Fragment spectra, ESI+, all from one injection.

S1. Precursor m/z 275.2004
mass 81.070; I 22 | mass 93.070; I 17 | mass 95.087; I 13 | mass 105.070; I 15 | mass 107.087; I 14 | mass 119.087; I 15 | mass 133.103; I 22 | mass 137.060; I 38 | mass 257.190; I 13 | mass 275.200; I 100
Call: Composition C18H27O2+; not identified further. This scan alone may not settle the call. RT = 5.0 min

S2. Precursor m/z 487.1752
mass 137.060; I 100; assignment C8H9O2+ | mass 147.044; I 21; assignment C9H7O2+ | mass 161.060; I 58; assignment C10H9O2+ | mass 199.075; I 23; assignment C13H11O2+ | mass 231.081; I 21; assignment C17H11O+ | mass 259.075; I 22; assignment C18H11O2+ | mass 260.082; I 24; assignment C18H12O2+• | mass 291.101; I 95; assignment C19H15O3+ | mass 292.105; I 29 | mass 323.127; I 24; assignment C20H19O4+
Call: C29H27O7+; most likely C29H26O7 as [M+H]+. No structure assigned. RT = 5.0 min

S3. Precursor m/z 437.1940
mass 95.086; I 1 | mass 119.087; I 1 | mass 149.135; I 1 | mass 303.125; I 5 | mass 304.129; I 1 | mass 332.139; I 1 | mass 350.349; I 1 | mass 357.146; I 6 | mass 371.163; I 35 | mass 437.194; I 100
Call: Tentative composition C24H30NaO6+. This scan alone may not settle the call. RT = 5.0 min.
Chance of each structure for C24H30O6 [M+Na]+: 0.07 Dimethyldibenzylidene sorbitol, Cc1ccc(C2OC3COC(c4ccc(C)c(C)c4)OC3C(C(O)CO)O2)cc1C; 0.03 CCc1ccc(C2OC3COC(c4ccc(CC)cc4)OC3C(C(O)CO)O2)cc1; 0.90 none of these

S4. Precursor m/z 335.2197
mass 81.070; I 7; assignment C6H9+ | mass 83.086; I 2; assignment C6H11+ | mass 93.070; I 3; assignment C7H9+ | mass 95.086; I 8; assignment C7H11+ | mass 107.085; I 2; assignment C8H11+ | mass 109.101; I 4; assignment C8H13+ | mass 119.086; I 2; assignment C9H11+ | mass 121.101; I 2; assignment C9H13+ | mass 123.117; I 2; assignment C9H15+ | mass 335.219; I 100; assignment C18H32NaO4+ (precursor)
Call: C18H32NaO4+; most likely C18H32O4 as [M+Na]+. No structure assigned. RT = 5.0 min

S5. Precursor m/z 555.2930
mass 81.070; I 9; assignment C6H9+ | mass 83.086; I 9; assignment C6H11+ | mass 85.102; I 7; assignment C6H13+ | mass 95.087; I 16; assignment C7H11+ | mass 98.984; I 28; assignment H4O4P+ | mass 109.101; I 9; assignment C8H13+ | mass 155.010; I 100; assignment C3H8O5P+ | mass 177.055; I 7; assignment C10H9O3+ | mass 313.273; I 61; assignment C19H37O3+ | mass 314.277; I 15
Call: Probably LPI 16:0, C25H49O12P, as [M+H-H2O]+. RT = 5.0 min

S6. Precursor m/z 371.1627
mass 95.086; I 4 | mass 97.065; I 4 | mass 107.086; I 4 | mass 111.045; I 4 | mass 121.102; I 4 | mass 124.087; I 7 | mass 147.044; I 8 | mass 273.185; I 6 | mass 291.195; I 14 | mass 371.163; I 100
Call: Losses from the precursor: HPO3 to 291.195, H3PO4 to 273.185. Small ions: 124.087 C6H10N3+, 107.086 C8H11+, 97.065 C6H9O+, 95.086 C7H11+. RT = 5.0 min

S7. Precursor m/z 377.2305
mass 93.071; I 3; assignment C7H9+ | mass 107.086; I 3; assignment C8H11+ | mass 119.011; I 2 | mass 173.120; I 4 | mass 187.135; I 2 | mass 209.117; I 2; assignment C12H17O3+ | mass 276.137; I 5 | mass 277.142; I 2 | mass 308.159; I 10 | mass 377.230; I 100; assignment C20H34NaO5+ (precursor)
Call: Tentative composition C20H34NaO5+. RT = 5.1 min

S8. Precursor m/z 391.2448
mass 113.000; I 1 | mass 123.118; I 1 | mass 149.023; I 49; assignment C8H5O3+ | mass 150.029; I 4 | mass 167.034; I 5; assignment C8H7O4+ | mass 169.028; I 1 | mass 242.089; I 1 | mass 323.161; I 3 | mass 391.246; I 100; assignment C21H36NaO5+ (precursor)
Call: Tentative composition C21H36NaO5+. RT = 5.1 min

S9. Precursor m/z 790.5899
mass 87.044; I 3 | mass 99.081; I 5; assignment C6H11O+ | mass 101.096; I 4 | mass 115.075; I 16; assignment C6H11O2+ | mass 117.091; I 100; assignment C6H13O2+ | mass 118.094; I 6 | mass 175.133; I 35; assignment C9H19O3+ | mass 184.073; I 4 | mass 233.175; I 12; assignment C12H25O4+ | mass 447.348; I 9
Call: [M+NH4]+ of C39H80O14, probably CC(O)COC(C)COC(C)COC(C)COC(C)COC(C)COC(C)COC(C)COC(C)COC(C)COC(C)COC(C)COC(C)CO. RT = 5.1 min.
Chance of each structure for C39H80O14 [M+NH4]+: 0.75 CC(O)COC(C)COC(C)COC(C)COC(C)COC(C)COC(C)COC(C)COC(C)COC(C)COC(C)COC(C)COC(C)CO; 0.25 none of these

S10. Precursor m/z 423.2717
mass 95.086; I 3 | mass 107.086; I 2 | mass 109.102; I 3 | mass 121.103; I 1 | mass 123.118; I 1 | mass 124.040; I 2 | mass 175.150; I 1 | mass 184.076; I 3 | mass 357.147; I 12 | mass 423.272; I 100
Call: Tentative composition C24H39O6+. This scan alone may not settle the call. RT = 5.1 min

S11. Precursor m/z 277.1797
mass 79.054; I 14; assignment C6H7+ | mass 93.070; I 26; assignment C7H9+ | mass 107.086; I 17; assignment C8H11+ | mass 121.101; I 18; assignment C9H13+ | mass 135.117; I 19; assignment C10H15+ | mass 147.044; I 71; assignment C9H7O2+ | mass 165.055; I 100; assignment C9H9O3+ | mass 166.058; I 15 | mass 203.107; I 16; assignment C13H15O2+ (C4H10O lost) | mass 221.117; I 51; assignment C13H17O3+ (C4H8 lost)
Call: Tentatively 3,5-Di-tert-butyl-4-hydroxycinnamic acid, (E)-, CC(C)(C)c1cc(C=CC(=O)O)cc(C(C)(C)C)c1O (C17H24O3, [M+H]+). RT = 5.1 min.
Chance of each structure for C17H24O3 [M+H]+: 0.70 3,5-Di-tert-butyl-4-hydroxycinnamic acid, (E)-, CC(C)(C)c1cc(C=CC(=O)O)cc(C(C)(C)C)c1O; 0.30 none of these

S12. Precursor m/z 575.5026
mass 81.070; I 81; assignment C6H9+ | mass 83.086; I 31; assignment C6H11+ | mass 85.101; I 20; assignment C6H13+ | mass 93.070; I 18; assignment C7H9+ | mass 95.085; I 74; assignment C7H11+ | mass 109.101; I 40; assignment C8H13+ | mass 123.117; I 23; assignment C9H15+ | mass 371.163; I 38 | mass 439.158; I 15 | mass 575.502; I 100; assignment C37H67O4+ (precursor)
Call: C37H67O4+; most likely C37H68O5 as [M+H-H2O]+. No structure assigned. RT = 5.1 min

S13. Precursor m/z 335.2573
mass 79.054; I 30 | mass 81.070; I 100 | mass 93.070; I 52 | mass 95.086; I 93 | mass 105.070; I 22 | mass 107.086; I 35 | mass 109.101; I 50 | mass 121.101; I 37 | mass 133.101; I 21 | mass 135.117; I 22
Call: Small ions: 135.117 C10H15+, 133.101 C10H13+, 121.101 C9H13+, 109.101 C8H13+, 107.086 C8H11+, 105.070 C8H9+, 95.086 C7H11+, 93.070 C7H9+, 81.070 C6H9+, 79.054 C6H7+. Candidate ion formulas, none certain: C21H35O3+ (score 0.47, explains 87%). RT = 5.1 min

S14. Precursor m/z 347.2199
mass 81.070; I 1; assignment C6H9+ | mass 95.086; I 1; assignment C7H11+ | mass 123.118; I 1 | mass 247.134; I 1 | mass 249.148; I 1; assignment C15H21O3+ (C4H11NaO lost) | mass 261.150; I 1 | mass 278.148; I 7 | mass 279.157; I 1; assignment C14H24NaO4+ (C5H8 lost) | mass 347.219; I 100; assignment C19H32NaO4+ (precursor)
Call: C19H32NaO4+; most likely C19H32O4 as [M+Na]+. No structure assigned. This scan alone may not settle the call. RT = 5.1 min

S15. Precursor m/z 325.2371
mass 81.070; I 24; assignment C6H9+ | mass 95.049; I 30; assignment C6H7O+ | mass 95.086; I 52; assignment C7H11+ | mass 109.101; I 26; assignment C8H13+ | mass 151.112; I 34; assignment C10H15O+ | mass 155.107; I 35; assignment C9H15O2+ | mass 237.148; I 22; assignment C14H21O3+ (C5H12O lost) | mass 275.200; I 59; assignment C18H27O2+ (CH6O2 lost) | mass 293.211; I 80; assignment C18H29O3+ (CH4O lost) | mass 310.310; I 100
Call: C19H33O4+; most likely C19H32O4 as [M+H]+. No structure assigned. RT = 5.1 min

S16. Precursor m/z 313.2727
mass 81.070; I 25; assignment C6H9+ | mass 83.086; I 16; assignment C6H11+ | mass 85.101; I 19; assignment C6H13+ | mass 95.086; I 47; assignment C7H11+ | mass 97.102; I 11; assignment C7H13+ | mass 98.985; I 12 | mass 109.101; I 27; assignment C8H13+ | mass 123.117; I 10; assignment C9H15+ | mass 279.232; I 15; assignment C18H31O2+ (CH6O lost) | mass 313.273; I 100; assignment C19H37O3+ (precursor)
Call: Tentatively the lipid MG 16:0 (C19H38O4, [M+H-H2O]+). RT = 5.2 min

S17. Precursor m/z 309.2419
mass 81.070; I 61; assignment C6H9+ | mass 93.070; I 58; assignment C7H9+ | mass 95.086; I 63; assignment C7H11+ | mass 99.081; I 77; assignment C6H11O+ | mass 107.086; I 50; assignment C8H11+ | mass 109.101; I 49; assignment C8H13+ | mass 125.096; I 66; assignment C8H13O+ | mass 135.117; I 41; assignment C10H15+ | mass 151.112; I 57; assignment C10H15O+ | mass 277.216; I 100; assignment C18H29O2+ (CH4O lost)
Call: Probably FA 18:3;O methyl ester, C19H32O3, as [M+H]+. RT = 5.2 min

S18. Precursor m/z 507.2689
mass 89.061; I 14; assignment C4H9O2+ | mass 95.087; I 7; assignment C7H11+ | mass 103.039; I 41; assignment C4H7O3+ | mass 133.086; I 13; assignment C6H13O3+ | mass 147.067; I 9 | mass 195.003; I 100; assignment C3H9NaO6P+ | mass 313.273; I 22; assignment C19H37O3+ | mass 314.282; I 8 | mass 371.163; I 27 | mass 372.173; I 7
Call: Probably LPG 16:0, C22H45O9P, as [M+Na]+. RT = 5.2 min

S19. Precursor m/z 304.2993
mass 91.054; I 49; assignment C7H7+ | mass 92.058; I 5 | mass 212.237; I 29; assignment C14H30N+ (C7H8 lost) | mass 213.241; I 5 | mass 304.299; I 100; assignment C21H38N+ (precursor)
Call: Tentatively Benzododecinium, CCCCCCCCCCCC[N+](C)(C)Cc1ccccc1 or a related isomer (C21H38N, [M]+). Likely class: Benzene and substituted derivatives. RT = 5.2 min.
Chance of each structure for C21H38N [M]+: 0.67 Benzododecinium, CCCCCCCCCCCC[N+](C)(C)Cc1ccccc1; 0.33 none of these

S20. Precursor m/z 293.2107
mass 81.070; I 19; assignment C6H9+ | mass 93.070; I 17; assignment C7H9+ | mass 95.086; I 20; assignment C7H11+ | mass 107.086; I 23; assignment C8H11+ | mass 161.133; I 18; assignment C12H17+ | mass 231.211; I 18; assignment C17H27+ (CH2O3 lost) | mass 241.195; I 22 | mass 249.221; I 23; assignment C17H29O+ (CO2 lost) | mass 259.205; I 30 | mass 277.216; I 100
Call: Tentative composition C18H29O3+. RT = 5.2 min

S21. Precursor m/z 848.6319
mass 89.060; I 5; assignment C4H9O2+ | mass 99.081; I 6; assignment C6H11O+ | mass 101.096; I 5; assignment C6H13O+ | mass 115.076; I 16; assignment C6H11O2+ | mass 117.091; I 100; assignment C6H13O2+ | mass 118.094; I 7 | mass 175.133; I 34; assignment C9H19O3+ | mass 184.073; I 9 | mass 233.175; I 13; assignment C12H25O4+ | mass 447.346; I 12; assignment C28H47O4+
Call: [M+NH4]+ of C42H86O15, probably CC(O)COC(C)COC(C)COC(C)COC(C)COC(C)COC(C)COC(C)COC(C)COC(C)COC(C)COC(C)COC(C)COC(C)CO. RT = 5.2 min.
Chance of each structure for C42H86O15 [M+NH4]+: 0.77 CC(O)COC(C)COC(C)COC(C)COC(C)COC(C)COC(C)COC(C)COC(C)COC(C)COC(C)COC(C)COC(C)COC(C)CO; 0.23 none of these

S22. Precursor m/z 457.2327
mass 81.070; I 27; assignment C6H9+ | mass 95.086; I 22; assignment C7H11+ | mass 109.101; I 13; assignment C8H13+ | mass 120.966; I 68 | mass 195.003; I 22; assignment C3H9NaO6P+ | mass 337.273; I 88; assignment C19H38NaO3+ | mass 338.276; I 29 | mass 359.257; I 19; assignment C21H36NaO3+ (H3PO4 lost) | mass 439.222; I 10; assignment C21H37NaO6P+ (H2O lost) | mass 457.230; I 100; assignment C21H39NaO7P+ (precursor)
Call: C21H39NaO7P+; most likely C21H39O7P as [M+Na]+. No structure assigned. Likely class: Glycerophospholipids. RT = 5.2 min

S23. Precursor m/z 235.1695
mass 95.086; I 1 | mass 123.044; I 1; assignment C7H7O2+ | mass 172.980; I 1 | mass 177.055; I 2 | mass 178.052; I 1 | mass 179.107; I 25; assignment C11H15O2+ (C4H8 lost) | mass 180.110; I 3 | mass 196.061; I 2 | mass 235.169; I 100; assignment C15H23O2+ (precursor)
Call: [M+H]+ of C15H22O2, probably 3,5-Ditert-butyl-4-hydroxybenzaldehyde, CC(C)(C)c1cc(C=O)cc(C(C)(C)C)c1O. RT = 5.2 min.
Chance of each structure for C15H22O2 [M+H]+: 0.90 3,5-Ditert-butyl-4-hydroxybenzaldehyde, CC(C)(C)c1cc(C=O)cc(C(C)(C)C)c1O; 0.05 3,5-Di-tert-butylsalicylaldehyde, CC(C)(C)c1cc(C=O)c(O)c(C(C)(C)C)c1; 0.05 none of these

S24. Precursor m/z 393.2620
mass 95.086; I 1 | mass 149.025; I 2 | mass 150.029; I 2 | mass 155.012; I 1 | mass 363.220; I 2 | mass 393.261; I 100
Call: Tentative composition C21H38NaO5+. This ion alone may not settle the call. RT = 5.2 min

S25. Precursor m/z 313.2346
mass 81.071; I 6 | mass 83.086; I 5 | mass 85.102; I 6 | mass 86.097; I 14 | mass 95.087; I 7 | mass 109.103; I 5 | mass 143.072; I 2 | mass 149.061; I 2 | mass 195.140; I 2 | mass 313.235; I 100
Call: Small ions: 86.097 C5H12N+, 85.102 C6H13+, 83.086 C6H11+. RT = 5.2 min

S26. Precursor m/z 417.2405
mass 81.070; I 35; assignment C6H9+ | mass 95.086; I 38; assignment C7H11+ | mass 98.984; I 41; assignment H4O4P+ | mass 109.101; I 24; assignment C8H13+ | mass 121.101; I 13; assignment C9H13+ | mass 123.117; I 13; assignment C9H15+ | mass 155.010; I 100; assignment C3H8O5P+ | mass 245.226; I 14; assignment C18H29+ | mass 263.237; I 32; assignment C18H31O+ | mass 349.235; I 11
Call: Tentative composition C21H38O6P+. RT = 5.2 min.
Chance of each structure for C21H37O6P [M+H]+: 0.43 CPA(18:2(9Z,12Z)/0:0), CCCCCC=CCC=CCCCCCCCC(=O)OCC1COP(=O)(O)O1; 0.57 none of these

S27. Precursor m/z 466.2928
mass 81.070; I 17; assignment C6H9+ | mass 83.086; I 7; assignment C6H11+ | mass 93.070; I 5; assignment C7H9+ | mass 95.086; I 17; assignment C7H11+ | mass 97.101; I 5; assignment C7H13+ | mass 109.101; I 9; assignment C8H13+ | mass 113.000; I 15; assignment CH6O4P+ | mass 169.026; I 26; assignment C4H10O5P+ | mass 337.273; I 100; assignment C21H37O3+ | mass 338.277; I 29
Call: Tentatively CCCCCC=CCC=CCCCCCCCC(=O)OCC(O)COP(=O)(O)OC or a related isomer (C22H41O7P, [M+NH4]+). RT = 5.3 min.
Chance of each structure for C22H41O7P [M+NH4]+: 0.52 CCCCCC=CCC=CCCCCCCCC(=O)OCC(O)COP(=O)(O)OC; 0.04 CCCCCC=CCC=CCCCCCCCC(=O)OC(CO)COP(=O)(O)OC (in silico); 0.44 none of these

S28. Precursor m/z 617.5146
mass 81.070; I 72; assignment C6H9+ | mass 83.086; I 31; assignment C6H11+ | mass 89.060; I 61 | mass 93.070; I 39; assignment C7H9+ | mass 95.086; I 76; assignment C7H11+ | mass 109.101; I 43; assignment C8H13+ | mass 121.101; I 39; assignment C9H13+ | mass 133.086; I 32 | mass 138.091; I 34 | mass 617.514; I 100; assignment C39H69O5+ (precursor)
Call: Tentative composition C39H69O5+. RT = 5.3 min

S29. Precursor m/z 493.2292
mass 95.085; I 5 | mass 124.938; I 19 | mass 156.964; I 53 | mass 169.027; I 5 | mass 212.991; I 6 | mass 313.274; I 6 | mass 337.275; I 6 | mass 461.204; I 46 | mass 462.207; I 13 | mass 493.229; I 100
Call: Losses from the precursor: CH4O to 461.204. Small ions: 95.085 C7H11+. RT = 5.3 min

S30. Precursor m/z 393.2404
mass 81.070; I 11; assignment C6H9+ | mass 83.086; I 9; assignment C6H11+ | mass 85.101; I 10; assignment C6H13+ | mass 95.086; I 19; assignment C7H11+ | mass 97.101; I 5; assignment C7H13+ | mass 98.984; I 30; assignment H4O4P+ | mass 109.101; I 11; assignment C8H13+ | mass 155.010; I 100; assignment C3H8O5P+ | mass 227.201; I 9; assignment C14H27O2+ | mass 239.237; I 5; assignment C16H31O+
Call: Composition C19H38O6P+; not identified further. RT = 5.3 min

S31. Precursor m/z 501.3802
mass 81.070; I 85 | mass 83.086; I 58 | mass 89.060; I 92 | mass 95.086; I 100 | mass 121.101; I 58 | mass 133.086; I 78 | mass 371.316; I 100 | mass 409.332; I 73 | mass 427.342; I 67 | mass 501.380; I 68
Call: Candidate ion formulas, none certain: C28H53O7+ (score 0.84, explains 96%). If right, neutral C28H52O7, [M+H]+. Under C28H53O7+: peaks explained: 427.342 C25H47O5+, 409.332 C25H45O4+, 371.316 C22H43O4+, 121.101 C9H13+, 95.086 C7H11+, 83.086 C6H11+, 81.070 C6H9+. RT = 5.4 min

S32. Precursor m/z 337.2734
mass 81.070; I 81; assignment C6H9+ | mass 83.086; I 32; assignment C6H11+ | mass 93.070; I 28; assignment C7H9+ | mass 95.086; I 81; assignment C7H11+ | mass 97.101; I 29; assignment C7H13+ | mass 107.086; I 20; assignment C8H11+ | mass 109.101; I 49; assignment C8H13+ | mass 121.101; I 24; assignment C9H13+ | mass 123.117; I 21; assignment C9H15+ | mass 337.273; I 100; assignment C21H37O3+ (precursor)
Call: Tentatively the lipid MG 18:2 (C21H38O4, [M+H-H2O]+). RT = 5.4 min

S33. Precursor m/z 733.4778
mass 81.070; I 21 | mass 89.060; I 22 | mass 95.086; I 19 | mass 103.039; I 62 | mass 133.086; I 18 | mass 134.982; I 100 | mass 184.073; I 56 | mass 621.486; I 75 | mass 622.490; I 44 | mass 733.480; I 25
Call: Small ions: 103.039 C4H7O3+, 95.086 C7H11+, 89.060 C4H9O2+, 81.070 C6H9+. RT = 5.4 min

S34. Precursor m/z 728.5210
mass 81.070; I 50; assignment C6H9+ | mass 89.060; I 12 | mass 93.070; I 16; assignment C7H9+ | mass 95.086; I 44; assignment C7H11+ | mass 109.101; I 23; assignment C8H13+ | mass 121.101; I 11; assignment C9H13+ | mass 123.117; I 12; assignment C9H15+ | mass 169.026; I 12; assignment C4H10O5P+ | mass 599.504; I 100; assignment C39H67O4+ | mass 600.507; I 55
Call: [M+NH4]+ of C40H71O8P; probably CCCCCC=CCC=CCCCCCCCC(=O)OCC(COP(=O)(O)OC)OC(=O)CCCCCCCC=CCC=CCCCCC or a near isomer. RT = 5.5 min.
Chance of each structure for C40H71O8P [M+NH4]+: 0.72 CCCCCC=CCC=CCCCCCCCC(=O)OCC(COP(=O)(O)OC)OC(=O)CCCCCCCC=CCC=CCCCCC; 0.03 CCC=CCC=CCC=CCCCCCCCCCC(=O)OC(COC(=O)CCCCCCCC=CCCCCCC)COP(=O)(O)OC; 0.25 none of these

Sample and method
Species: Zea mays with Bacillus subtilis
Acquired on: Q-Exactive
Preparation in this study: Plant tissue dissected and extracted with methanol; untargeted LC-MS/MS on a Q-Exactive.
Extract: methanol
Treatment: Bacillus subtilis inoculation
Material: corn plant tissue
Study: Corn-Bacillus Interaction V
Tags: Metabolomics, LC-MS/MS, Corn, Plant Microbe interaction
